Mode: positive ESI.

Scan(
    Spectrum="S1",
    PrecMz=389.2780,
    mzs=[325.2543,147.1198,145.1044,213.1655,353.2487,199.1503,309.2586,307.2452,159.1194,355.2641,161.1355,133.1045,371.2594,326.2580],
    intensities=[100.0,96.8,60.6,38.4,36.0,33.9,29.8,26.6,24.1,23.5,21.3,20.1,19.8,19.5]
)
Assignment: No formula scored well. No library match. RT = 357 s

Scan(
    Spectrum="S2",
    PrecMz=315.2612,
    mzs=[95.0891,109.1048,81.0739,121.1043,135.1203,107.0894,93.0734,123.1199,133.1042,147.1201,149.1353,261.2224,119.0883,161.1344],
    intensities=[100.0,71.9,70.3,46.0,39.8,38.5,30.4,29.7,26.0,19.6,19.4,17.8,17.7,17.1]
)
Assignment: No formula scored well. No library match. RT = 347 s

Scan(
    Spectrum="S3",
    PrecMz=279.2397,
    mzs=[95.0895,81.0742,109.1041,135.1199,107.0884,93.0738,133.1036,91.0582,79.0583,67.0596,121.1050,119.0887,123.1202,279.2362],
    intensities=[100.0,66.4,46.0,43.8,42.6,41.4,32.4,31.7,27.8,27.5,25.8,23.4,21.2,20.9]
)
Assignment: No formula scored well. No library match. RT = 346 s

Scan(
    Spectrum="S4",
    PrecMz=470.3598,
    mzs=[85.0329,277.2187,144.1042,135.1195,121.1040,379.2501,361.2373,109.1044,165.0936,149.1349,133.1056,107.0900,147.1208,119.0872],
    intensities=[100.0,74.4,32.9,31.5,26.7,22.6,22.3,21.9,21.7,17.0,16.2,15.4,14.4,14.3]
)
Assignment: By mass alone: 149.1349 C11H17+, 144.1042 C7H14NO2+, 119.0872 C9H11+. No formula scored well. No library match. RT = 372 s

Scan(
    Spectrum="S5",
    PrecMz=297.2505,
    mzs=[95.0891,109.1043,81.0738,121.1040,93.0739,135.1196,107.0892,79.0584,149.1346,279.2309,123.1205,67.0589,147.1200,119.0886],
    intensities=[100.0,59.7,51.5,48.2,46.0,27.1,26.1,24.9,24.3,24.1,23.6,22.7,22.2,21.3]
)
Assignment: No formula scored well. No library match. RT = 347 s

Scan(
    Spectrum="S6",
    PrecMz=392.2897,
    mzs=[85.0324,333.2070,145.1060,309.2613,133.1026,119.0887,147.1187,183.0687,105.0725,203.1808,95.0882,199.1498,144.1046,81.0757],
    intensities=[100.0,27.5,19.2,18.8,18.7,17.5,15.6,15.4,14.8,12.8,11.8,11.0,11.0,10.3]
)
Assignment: By mass alone: 147.1187 C11H15+, 133.1026 C10H13+. No formula scored well. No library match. RT = 361 s

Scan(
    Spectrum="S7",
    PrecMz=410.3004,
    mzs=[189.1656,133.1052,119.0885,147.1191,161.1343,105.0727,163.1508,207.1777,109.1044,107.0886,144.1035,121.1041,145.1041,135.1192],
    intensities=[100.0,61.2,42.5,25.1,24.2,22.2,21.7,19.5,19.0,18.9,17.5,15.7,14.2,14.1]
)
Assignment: By mass alone: 161.1343 C12H17+. No formula scored well. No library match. RT = 343 s

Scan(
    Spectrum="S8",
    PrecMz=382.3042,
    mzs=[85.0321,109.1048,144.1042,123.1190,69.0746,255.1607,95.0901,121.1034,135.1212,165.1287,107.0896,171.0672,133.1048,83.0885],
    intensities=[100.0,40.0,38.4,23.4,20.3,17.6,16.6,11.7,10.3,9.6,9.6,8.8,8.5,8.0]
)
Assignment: By mass alone: 144.1042 C7H14NO2+, 123.1190 C9H15+, 121.1034 C9H13+. No formula scored well. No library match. RT = 346 s

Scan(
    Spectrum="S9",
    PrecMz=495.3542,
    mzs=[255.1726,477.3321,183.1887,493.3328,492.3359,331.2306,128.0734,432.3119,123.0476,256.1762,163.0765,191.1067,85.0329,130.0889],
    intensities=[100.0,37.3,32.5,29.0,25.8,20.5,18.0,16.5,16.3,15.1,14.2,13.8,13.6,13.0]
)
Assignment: No formula scored well. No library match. RT = 331 s

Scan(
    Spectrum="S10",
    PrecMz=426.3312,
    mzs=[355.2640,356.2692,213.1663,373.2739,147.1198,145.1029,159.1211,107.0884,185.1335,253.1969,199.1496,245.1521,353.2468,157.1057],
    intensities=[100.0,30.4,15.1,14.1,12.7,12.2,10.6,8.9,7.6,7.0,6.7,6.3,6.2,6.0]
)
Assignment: By mass alone: 145.1029 C11H13+. No formula scored well. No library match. RT = 326 s

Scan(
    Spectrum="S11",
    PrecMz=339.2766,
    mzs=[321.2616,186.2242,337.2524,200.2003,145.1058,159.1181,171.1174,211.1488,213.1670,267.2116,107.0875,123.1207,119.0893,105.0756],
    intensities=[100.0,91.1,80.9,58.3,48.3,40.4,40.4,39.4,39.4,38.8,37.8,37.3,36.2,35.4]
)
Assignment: By mass alone: 159.1181 C12H15+, 107.0875 C8H11+. No formula scored well. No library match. RT = 372 s

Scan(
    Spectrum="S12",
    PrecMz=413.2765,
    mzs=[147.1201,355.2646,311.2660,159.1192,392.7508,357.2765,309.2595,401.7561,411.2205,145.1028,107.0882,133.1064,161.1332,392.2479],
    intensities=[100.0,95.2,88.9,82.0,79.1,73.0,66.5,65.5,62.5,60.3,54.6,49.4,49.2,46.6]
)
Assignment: By mass alone: 145.1028 C11H13+. No formula scored well. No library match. RT = 352 s

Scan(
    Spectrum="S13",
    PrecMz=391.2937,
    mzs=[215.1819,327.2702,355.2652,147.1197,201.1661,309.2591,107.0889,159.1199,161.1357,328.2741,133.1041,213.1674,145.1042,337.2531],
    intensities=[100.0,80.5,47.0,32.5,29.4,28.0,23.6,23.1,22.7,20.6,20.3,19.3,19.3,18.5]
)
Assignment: No formula scored well. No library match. RT = 336 s

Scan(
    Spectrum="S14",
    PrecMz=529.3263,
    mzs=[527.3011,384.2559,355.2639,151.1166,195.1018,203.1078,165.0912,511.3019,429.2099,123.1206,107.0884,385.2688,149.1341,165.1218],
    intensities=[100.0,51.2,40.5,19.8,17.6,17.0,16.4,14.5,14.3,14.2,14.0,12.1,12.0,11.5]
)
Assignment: By mass alone: 149.1341 C11H17+. No formula scored well. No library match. RT = 345 s

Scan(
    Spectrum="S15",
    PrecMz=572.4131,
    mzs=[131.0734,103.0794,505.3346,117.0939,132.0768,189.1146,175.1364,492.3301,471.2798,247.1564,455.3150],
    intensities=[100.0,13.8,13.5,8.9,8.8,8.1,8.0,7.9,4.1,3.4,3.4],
    annotation=["","","","","","C9H17O4+","","","","",""]
)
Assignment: Ion formula probably C31H58NO8+. This spectrum alone may not be enough to confirm it. Estimated probability 0.56. RT = 327 s

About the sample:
Organism or sample type: Mus musculus
MS platform: impact
Study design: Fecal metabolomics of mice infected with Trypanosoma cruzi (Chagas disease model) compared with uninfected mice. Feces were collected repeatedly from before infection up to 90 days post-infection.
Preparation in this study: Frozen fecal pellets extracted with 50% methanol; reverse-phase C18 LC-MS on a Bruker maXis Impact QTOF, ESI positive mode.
Sample metadata: extract: 50% methanol; material: feces; treatment: Trypanosoma cruzi infection (CL+Luc); health: Chagas disease (infected); time: day 3 post-infection; infection phase: post; method: LC-MS C18 positive ESI, maXis Impact; latitude and longitude as deposited: 32.84 N, 117.26 W
MassIVE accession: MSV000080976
